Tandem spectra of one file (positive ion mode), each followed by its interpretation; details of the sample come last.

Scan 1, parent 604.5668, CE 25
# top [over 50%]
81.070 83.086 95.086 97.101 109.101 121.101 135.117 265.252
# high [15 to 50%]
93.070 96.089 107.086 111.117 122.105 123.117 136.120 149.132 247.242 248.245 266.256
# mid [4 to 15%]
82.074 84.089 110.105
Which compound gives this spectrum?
By mass alone: 149.132 C11H17+, 135.117 C10H15+, 123.117 C9H15+, 121.101 C9H13+, 111.117 C8H15+, 109.101 C8H13+, 107.086 C8H11+, 97.101 C7H13+, 95.086 C7H11+, 93.070 C7H9+, 83.086 C6H11+, 81.070 C6H9+. Tentative formulas, best first: C39H74NO3+ 0.40. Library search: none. The spectrum may be mixed. It comes off at 11.0 min.

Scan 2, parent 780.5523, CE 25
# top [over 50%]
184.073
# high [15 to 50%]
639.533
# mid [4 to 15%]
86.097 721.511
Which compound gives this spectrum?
Ion formula probably C42H80NNaO8P+. This ion alone may not settle the call. (p = 0.80). It comes off at 10.9 min.
Annotated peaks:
86.097 = C5H12N+

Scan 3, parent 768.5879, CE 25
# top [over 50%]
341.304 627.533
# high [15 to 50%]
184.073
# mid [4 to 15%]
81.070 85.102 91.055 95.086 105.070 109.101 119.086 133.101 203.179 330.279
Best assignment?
Ion formula probably C44H83NO7P+. A better scan would help confirm this. It comes off at 10.9 min.

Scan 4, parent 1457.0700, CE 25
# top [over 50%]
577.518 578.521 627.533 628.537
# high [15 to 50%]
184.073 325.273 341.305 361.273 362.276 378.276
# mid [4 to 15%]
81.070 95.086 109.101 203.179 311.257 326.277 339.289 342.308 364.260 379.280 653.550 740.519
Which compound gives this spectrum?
By mass alone: 109.101 C8H13+, 95.086 C7H11+, 81.070 C6H9+. No confident formula. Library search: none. It comes off at 10.9 min.

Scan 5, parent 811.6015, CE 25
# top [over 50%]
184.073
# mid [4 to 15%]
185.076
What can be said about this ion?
[M+H]+ of PC 38:4, C46H84NO8P. The selected precursor is its M+1 isotope peak. (p = 0.91). It comes off at 11.0 min.

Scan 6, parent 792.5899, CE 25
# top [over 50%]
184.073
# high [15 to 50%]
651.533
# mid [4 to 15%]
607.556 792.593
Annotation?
A weak lead: PC O-38:6, C46H82NO7P, [M+H]+. (p = 0.65) The spectrum may be mixed. It comes off at 10.9 min.
Annotated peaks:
184.073 = C5H15NO4P+
651.533 = C36H76O7P+ (C10H7N lost)
792.593 = C46H83NO7P+ precursor

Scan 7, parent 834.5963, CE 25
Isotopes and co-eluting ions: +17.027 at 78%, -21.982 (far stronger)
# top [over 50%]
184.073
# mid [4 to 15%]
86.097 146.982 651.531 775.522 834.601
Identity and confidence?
Likely the lipid PC 40:6 (C48H84NO8P, [M+H]+). A better scan would help confirm this. (p = 0.81). It comes off at 11.0 min.
Annotated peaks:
86.097 = C5H12N+
184.073 = C5H15NO4P+
651.531 = C36H76O7P+ (C12H9NO lost)
834.601 = C48H85NO8P+ precursor

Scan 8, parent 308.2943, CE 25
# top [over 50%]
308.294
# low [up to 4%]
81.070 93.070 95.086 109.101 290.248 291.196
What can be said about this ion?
Ion formula probably C20H38NO+. (p = 0.71). It comes off at 11.1 min.
Annotated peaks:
81.070 = C6H9+
93.070 = C7H9+
95.086 = C7H11+
109.101 = C8H13+ (C12H25NO lost)
308.294 = C20H38NO+ precursor

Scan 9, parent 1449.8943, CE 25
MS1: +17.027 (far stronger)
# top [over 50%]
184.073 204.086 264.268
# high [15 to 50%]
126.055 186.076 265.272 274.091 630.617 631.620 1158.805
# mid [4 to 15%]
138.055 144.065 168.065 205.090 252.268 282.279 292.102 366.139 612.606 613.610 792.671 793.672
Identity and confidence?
By mass alone: 168.065 C8H10NO3+, 144.065 C6H10NO3+, 138.055 C7H8NO2+, 126.055 C6H8NO2+. No confident formula. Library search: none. It comes off at 11.0 min.

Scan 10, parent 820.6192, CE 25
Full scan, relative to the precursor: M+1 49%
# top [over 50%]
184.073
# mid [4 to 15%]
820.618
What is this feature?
Ion formula probably C46H88NNaO7P+. This ion alone may not settle the call. (p = 0.79). It comes off at 11.0 min.

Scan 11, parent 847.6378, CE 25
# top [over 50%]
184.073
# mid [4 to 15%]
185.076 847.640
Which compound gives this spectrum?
[M+H]+ of PC O-42:7, C50H88NO7P. The selected precursor is its M+1 isotope peak. (p = 0.92). It comes off at 10.7 min.

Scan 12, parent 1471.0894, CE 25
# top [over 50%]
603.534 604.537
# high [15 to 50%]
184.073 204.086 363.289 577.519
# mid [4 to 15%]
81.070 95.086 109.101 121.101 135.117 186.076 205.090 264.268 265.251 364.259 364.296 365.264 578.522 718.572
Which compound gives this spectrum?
By mass alone: 121.101 C9H13+, 95.086 C7H11+, 81.070 C6H9+. No confident formula. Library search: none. It comes off at 11.0 min.

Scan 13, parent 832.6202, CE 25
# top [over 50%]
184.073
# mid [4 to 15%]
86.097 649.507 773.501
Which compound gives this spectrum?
Ion formula probably C49H87NO7P+. It comes off at 10.8 min.
Annotated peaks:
86.097 = C5H12N+
184.073 = C5H15NO4P+

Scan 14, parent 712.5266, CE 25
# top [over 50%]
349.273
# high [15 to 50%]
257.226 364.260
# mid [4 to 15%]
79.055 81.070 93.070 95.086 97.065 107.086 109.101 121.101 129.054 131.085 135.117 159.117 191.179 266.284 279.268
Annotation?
Ion formula C40H75NO7P+; adduct and structure open. (p = 0.99). It comes off at 10.7 min.
Annotated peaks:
79.055 = C6H7+
81.070 = C6H9+
93.070 = C7H9+
95.086 = C7H11+
97.065 = C6H9O+
107.086 = C8H11+
109.101 = C8H13+
121.101 = C9H13+
129.054 = C6H9O3+
131.085 = C10H11+
135.117 = C10H15+
159.117 = C12H15+
191.179 = C14H23+
257.226 = C19H29+
266.284 = C18H36N+
279.268 = C19H35O+
364.260 = C22H36O4+•

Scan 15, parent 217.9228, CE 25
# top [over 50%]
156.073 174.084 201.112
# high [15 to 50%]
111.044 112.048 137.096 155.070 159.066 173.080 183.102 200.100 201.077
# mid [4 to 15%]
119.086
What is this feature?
No confident formula. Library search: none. It comes off at 10.7 min.

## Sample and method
Sample origin: Homo sapiens
MS platform: ABI Sciex 6600 TripleTOF
Strain: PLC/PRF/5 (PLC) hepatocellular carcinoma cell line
Material: Cultured cells
Genotype: wild type
This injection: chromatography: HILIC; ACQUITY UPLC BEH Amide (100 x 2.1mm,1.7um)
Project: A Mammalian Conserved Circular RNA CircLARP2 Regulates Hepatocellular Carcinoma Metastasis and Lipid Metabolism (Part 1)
